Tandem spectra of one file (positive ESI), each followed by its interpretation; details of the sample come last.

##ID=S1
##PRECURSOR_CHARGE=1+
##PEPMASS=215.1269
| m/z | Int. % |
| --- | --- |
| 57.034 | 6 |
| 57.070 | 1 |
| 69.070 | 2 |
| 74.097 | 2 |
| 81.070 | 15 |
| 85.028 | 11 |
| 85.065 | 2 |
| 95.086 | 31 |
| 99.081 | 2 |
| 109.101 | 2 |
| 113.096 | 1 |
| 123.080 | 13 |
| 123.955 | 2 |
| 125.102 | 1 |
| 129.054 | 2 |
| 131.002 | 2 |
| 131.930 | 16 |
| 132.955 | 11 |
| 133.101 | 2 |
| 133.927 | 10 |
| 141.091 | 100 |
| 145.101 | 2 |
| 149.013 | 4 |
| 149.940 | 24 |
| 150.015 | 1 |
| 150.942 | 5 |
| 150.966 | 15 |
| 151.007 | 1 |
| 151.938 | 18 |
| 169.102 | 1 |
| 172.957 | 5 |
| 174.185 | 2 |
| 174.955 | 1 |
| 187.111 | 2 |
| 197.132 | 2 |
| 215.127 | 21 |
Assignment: Ion C11H19O4+, likely [M+H]+ of C11H18O4; structure open. Retention 250 s.
Peaks:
57.034 C3H5O+
81.070 C6H9+
85.028 C4H5O2+
95.086 C7H11+
123.080 C8H11O+ (C3H8O3 lost)
141.091 C8H13O2+ (C3H6O2 lost)
215.127 C11H19O4+ (precursor)

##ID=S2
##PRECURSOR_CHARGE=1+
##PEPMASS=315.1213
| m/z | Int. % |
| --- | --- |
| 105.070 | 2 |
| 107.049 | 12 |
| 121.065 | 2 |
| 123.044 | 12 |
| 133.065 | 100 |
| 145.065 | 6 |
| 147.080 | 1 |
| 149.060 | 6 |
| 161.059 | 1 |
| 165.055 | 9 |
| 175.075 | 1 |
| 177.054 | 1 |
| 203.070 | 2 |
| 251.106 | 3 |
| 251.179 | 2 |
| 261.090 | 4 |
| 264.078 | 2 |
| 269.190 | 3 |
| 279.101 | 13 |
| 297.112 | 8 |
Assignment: Tentatively 6-Hydroxyenterolactone, O=C1OCC(Cc2cccc(O)c2)C1Cc1cc(O)ccc1O or a related isomer (C18H18O5, [M+H]+). Class: Furanoid lignans. Retention 252 s.
Structure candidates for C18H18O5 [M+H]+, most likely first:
5-Hydroxyenterolactone, O=C1OCC(Cc2cccc(O)c2)C1Cc1cc(O)cc(O)c1, p=0.26
4'-Hydroxyenterolactone, O=C1OCC(Cc2ccc(O)c(O)c2)C1Cc1cccc(O)c1, p=0.10
4-Hydroxyenterolactone, O=C1OCC(Cc2cccc(O)c2)C1Cc1ccc(O)c(O)c1, p=0.08
6'-Hydroxyenterolactone, O=C1OCC(Cc2cc(O)ccc2O)C1Cc1cccc(O)c1, p=0.04
6-Hydroxyenterolactone, O=C1OCC(Cc2cccc(O)c2)C1Cc1cc(O)ccc1O, p=0.04
none of these, p=0.48
Peaks:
107.049 C7H7O+
123.044 C7H7O2+
133.065 C9H9O+
145.065 C10H9O+
149.060 C9H9O2+
165.055 C9H9O3+
279.101 C18H15O3+ (2 H2O lost)
297.112 C18H17O4+ (H2O lost)

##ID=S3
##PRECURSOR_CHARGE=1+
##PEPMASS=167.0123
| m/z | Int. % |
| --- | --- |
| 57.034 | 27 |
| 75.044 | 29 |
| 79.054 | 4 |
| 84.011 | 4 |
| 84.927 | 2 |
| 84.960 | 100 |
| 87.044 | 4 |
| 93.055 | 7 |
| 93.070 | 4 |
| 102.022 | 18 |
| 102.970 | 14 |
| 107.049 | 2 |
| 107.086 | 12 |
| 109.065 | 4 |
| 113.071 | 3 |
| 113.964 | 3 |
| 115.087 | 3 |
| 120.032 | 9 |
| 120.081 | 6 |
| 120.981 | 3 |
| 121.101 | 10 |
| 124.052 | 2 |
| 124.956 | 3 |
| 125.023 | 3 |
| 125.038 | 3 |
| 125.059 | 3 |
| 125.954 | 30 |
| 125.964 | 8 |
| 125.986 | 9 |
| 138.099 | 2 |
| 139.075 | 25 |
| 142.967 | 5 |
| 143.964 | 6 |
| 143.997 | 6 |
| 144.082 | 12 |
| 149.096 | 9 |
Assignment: Reads as inorganic or metal-containing ion. A better scan would help confirm this. Retention 254 s.

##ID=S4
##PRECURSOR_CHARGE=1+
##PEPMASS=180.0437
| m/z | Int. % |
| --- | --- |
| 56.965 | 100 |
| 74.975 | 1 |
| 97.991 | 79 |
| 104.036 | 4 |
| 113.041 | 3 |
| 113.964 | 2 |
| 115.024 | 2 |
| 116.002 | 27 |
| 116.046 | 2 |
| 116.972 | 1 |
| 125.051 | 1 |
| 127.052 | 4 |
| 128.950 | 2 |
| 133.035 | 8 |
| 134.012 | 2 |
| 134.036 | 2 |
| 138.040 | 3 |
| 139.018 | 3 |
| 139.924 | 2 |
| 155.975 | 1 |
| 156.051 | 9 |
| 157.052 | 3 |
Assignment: Reads as calcium adduct ion (CaC6H10N3O+). Retention 254 s.

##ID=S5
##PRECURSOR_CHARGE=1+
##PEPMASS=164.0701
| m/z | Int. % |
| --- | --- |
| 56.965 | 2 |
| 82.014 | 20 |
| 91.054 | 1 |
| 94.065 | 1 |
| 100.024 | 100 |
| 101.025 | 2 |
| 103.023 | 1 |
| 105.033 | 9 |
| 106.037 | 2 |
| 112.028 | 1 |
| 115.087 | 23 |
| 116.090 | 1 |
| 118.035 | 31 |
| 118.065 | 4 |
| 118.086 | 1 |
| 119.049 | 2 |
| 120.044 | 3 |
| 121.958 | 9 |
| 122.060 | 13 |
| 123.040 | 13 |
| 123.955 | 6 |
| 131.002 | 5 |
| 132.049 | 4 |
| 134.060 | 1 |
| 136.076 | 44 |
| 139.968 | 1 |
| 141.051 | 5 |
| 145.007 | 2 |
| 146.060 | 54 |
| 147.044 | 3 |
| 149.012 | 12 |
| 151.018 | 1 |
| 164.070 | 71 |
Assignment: Ion formula C9H10NO2+; adduct and structure open. A better scan would help confirm this. Much of the strong signal is not assigned to this ion. Retention 256 s.

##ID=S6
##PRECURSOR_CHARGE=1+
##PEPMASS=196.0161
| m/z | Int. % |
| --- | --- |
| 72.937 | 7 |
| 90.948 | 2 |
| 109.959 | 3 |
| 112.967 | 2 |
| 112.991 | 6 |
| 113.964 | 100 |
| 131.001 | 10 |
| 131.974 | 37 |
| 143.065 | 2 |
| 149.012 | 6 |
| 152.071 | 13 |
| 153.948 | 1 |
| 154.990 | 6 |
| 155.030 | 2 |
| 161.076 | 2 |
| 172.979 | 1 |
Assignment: Reads as iron adduct ion (FeC6H10N3O+). Retention 257 s.

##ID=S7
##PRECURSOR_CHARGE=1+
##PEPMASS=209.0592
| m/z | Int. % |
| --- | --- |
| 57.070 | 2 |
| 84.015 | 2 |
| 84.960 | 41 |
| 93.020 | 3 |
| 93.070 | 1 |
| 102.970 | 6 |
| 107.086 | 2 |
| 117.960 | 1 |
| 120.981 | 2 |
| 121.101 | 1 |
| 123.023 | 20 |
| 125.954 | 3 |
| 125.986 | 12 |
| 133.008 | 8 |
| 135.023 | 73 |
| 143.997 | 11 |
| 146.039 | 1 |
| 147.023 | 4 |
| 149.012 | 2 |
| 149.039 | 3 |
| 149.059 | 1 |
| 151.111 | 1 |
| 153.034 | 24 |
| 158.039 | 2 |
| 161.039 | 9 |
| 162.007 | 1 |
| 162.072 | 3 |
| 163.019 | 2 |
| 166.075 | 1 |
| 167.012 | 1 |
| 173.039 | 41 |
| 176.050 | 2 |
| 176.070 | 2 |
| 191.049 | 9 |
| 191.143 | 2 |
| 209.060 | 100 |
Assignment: Losses from the precursor: H2O to 191.049, 2 H2O to 173.039. Retention 258 s.

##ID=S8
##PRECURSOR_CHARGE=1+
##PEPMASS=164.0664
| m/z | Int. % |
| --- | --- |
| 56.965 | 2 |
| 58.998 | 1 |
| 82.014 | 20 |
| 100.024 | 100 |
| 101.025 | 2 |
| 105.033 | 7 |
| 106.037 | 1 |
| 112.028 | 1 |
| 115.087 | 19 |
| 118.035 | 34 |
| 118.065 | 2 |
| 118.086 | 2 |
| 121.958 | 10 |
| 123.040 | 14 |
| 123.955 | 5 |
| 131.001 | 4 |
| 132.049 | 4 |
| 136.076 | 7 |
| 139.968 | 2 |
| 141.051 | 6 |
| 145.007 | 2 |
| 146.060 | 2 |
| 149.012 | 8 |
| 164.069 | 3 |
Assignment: Unassigned. Retention 258 s.

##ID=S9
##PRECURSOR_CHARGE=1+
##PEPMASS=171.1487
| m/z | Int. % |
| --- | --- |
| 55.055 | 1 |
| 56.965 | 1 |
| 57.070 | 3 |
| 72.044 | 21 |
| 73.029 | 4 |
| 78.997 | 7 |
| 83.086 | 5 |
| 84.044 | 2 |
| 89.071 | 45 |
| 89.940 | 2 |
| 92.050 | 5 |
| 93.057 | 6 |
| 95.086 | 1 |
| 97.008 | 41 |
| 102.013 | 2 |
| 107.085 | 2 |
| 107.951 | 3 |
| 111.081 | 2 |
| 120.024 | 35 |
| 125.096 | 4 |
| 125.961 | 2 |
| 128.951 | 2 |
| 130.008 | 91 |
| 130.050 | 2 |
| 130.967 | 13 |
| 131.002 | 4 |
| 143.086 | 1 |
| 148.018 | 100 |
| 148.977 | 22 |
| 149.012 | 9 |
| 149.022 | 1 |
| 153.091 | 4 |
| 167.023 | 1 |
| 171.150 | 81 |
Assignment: Ion C9H19N2O+, likely [M+H]+ of C9H18N2O; structure open. Retention 259 s.

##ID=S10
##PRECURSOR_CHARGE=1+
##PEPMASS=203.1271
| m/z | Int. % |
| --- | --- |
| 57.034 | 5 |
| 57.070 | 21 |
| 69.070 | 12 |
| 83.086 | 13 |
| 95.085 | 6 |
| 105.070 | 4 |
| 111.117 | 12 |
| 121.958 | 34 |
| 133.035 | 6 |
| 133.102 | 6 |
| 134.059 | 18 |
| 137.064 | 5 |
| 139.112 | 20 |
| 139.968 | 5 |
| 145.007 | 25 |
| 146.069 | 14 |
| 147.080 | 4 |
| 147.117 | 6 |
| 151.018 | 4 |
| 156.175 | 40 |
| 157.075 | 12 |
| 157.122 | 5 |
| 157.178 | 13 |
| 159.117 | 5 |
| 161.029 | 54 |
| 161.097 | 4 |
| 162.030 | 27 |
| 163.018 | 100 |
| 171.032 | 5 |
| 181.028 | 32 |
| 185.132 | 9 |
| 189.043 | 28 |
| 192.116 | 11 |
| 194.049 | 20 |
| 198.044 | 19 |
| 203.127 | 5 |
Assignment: Ion C10H19O4+, likely [M+H]+ of C10H18O4; structure open. Much of the strong signal is not assigned to this ion. Retention 259 s.

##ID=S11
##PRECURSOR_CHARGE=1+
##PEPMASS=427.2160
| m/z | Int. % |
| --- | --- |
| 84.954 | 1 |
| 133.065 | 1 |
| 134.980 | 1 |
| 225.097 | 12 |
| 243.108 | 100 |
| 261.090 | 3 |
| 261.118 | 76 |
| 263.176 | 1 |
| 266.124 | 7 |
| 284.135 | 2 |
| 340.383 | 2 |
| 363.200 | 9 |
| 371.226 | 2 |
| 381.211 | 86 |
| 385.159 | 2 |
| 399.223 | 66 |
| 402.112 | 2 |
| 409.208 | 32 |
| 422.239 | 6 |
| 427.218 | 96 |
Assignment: Losses from the precursor: H2O to 409.208, CO to 399.223, CH2O2 to 381.211. Retention 260 s.

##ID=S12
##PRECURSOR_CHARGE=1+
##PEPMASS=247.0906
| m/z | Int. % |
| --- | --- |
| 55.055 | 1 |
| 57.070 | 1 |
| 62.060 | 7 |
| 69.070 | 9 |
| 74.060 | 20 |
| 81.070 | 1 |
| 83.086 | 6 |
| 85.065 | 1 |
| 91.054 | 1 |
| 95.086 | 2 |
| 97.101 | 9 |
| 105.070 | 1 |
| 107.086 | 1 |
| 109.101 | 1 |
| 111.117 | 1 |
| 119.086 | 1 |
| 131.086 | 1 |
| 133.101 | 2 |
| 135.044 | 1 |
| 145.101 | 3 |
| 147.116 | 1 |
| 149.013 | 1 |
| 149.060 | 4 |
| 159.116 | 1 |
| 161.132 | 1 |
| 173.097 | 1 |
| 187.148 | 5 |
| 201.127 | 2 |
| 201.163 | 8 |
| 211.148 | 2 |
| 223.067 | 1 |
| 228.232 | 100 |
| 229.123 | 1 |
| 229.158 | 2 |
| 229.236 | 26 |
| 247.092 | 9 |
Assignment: By mass alone: 74.060 C3H8NO+, 69.070 C5H9+, 62.060 C2H8NO+. Retention 260 s.

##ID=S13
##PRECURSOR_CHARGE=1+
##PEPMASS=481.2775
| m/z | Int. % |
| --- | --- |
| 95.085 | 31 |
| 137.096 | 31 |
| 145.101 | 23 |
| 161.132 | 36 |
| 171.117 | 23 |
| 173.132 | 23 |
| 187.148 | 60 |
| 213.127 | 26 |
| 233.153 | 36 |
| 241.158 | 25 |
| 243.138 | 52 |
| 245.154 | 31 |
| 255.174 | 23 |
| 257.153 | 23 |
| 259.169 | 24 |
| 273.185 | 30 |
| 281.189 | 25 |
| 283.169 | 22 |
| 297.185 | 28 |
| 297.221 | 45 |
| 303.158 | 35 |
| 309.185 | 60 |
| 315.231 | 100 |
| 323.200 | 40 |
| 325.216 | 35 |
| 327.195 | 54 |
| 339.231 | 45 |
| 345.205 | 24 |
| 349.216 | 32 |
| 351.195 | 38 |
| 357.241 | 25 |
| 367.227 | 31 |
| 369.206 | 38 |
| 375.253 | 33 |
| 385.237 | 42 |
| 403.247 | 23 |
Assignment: Ion formula probably C26H41O8+. Retention 262 s.
Peaks:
95.085 C7H11+
137.096 C9H13O+
145.101 C11H13+
161.132 C12H17+
171.117 C13H15+
173.132 C13H17+
187.148 C14H19+
213.127 C15H17O+
233.153 C15H21O2+
241.158 C17H21O+
243.138 C16H19O2+
245.154 C16H21O2+
255.174 C18H23O+
257.153 C17H21O2+
259.169 C17H23O2+
273.185 C18H25O2+
297.221 C21H29O+
303.158 C18H23O4+
315.231 C21H31O2+
339.231 C23H31O2+
345.205 C21H29O4+
349.216 C24H29O2+
351.195 C23H27O3+
357.241 C23H33O3+
367.227 C24H31O3+
369.206 C23H29O4+
375.253 C23H35O4+
385.237 C24H33O4+ (C2H8O4 lost)
403.247 C24H35O5+ (C2H6O3 lost)

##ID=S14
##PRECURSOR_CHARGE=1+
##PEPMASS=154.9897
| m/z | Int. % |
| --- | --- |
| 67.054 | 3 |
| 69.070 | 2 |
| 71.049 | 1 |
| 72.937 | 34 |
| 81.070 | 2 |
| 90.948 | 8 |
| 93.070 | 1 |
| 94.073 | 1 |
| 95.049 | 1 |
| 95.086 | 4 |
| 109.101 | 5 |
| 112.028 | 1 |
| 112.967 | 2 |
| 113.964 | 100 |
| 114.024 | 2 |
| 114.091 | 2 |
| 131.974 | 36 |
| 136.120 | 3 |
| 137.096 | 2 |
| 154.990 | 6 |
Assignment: Reads as inorganic or metal-containing ion. Retention 263 s.

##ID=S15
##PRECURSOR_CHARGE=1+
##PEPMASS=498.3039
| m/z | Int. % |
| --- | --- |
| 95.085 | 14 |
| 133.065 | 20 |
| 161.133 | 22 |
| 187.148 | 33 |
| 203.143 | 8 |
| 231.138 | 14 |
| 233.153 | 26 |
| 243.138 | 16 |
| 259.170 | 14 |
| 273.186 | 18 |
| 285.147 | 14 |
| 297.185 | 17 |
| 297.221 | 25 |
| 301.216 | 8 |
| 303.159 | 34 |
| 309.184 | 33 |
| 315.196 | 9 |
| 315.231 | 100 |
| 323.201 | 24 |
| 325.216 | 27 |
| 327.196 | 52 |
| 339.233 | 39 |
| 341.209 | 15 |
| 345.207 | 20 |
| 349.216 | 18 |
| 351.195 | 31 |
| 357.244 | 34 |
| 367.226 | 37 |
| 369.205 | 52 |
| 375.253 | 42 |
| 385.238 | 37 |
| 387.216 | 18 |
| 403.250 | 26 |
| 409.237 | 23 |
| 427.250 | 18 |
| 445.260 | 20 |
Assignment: Ion C26H44NO8+, likely [M+NH4]+ of C26H40O8; structure open. Retention 263 s.
Peaks:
95.085 C7H11+
133.065 C9H9O+
161.133 C12H17+
187.148 C14H19+
203.143 C14H19O+
231.138 C15H19O2+
233.153 C15H21O2+
243.138 C16H19O2+
259.170 C17H23O2+
301.216 C20H29O2+
315.231 C21H31O2+
339.233 C23H31O2+
349.216 C24H29O2+
351.195 C23H27O3+
367.226 C24H31O3+
369.205 C23H29O4+
375.253 C23H35O4+
385.238 C24H33O4+
387.216 C23H31O5+
409.237 C26H33O4+ (H11NO4 lost)
445.260 C26H37O6+ (2 H2O + NH3 lost)

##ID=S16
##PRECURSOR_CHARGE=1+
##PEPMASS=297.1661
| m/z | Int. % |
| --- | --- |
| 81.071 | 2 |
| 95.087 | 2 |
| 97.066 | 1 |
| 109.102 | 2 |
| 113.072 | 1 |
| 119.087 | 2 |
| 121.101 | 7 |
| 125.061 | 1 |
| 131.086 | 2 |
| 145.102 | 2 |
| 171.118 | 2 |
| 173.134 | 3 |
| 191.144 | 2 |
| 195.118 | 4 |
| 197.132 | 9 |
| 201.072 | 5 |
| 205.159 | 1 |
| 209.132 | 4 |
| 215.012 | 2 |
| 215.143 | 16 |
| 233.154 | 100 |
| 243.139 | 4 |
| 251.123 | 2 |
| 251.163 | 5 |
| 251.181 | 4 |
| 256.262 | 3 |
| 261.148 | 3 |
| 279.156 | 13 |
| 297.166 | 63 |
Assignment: Ion formula C14H26NaO5+; adduct and structure open. This ion alone may not settle the call. Retention 263 s.

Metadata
Sample origin: Mandrillus sphinx
Acquired on: Q Exactive
Sample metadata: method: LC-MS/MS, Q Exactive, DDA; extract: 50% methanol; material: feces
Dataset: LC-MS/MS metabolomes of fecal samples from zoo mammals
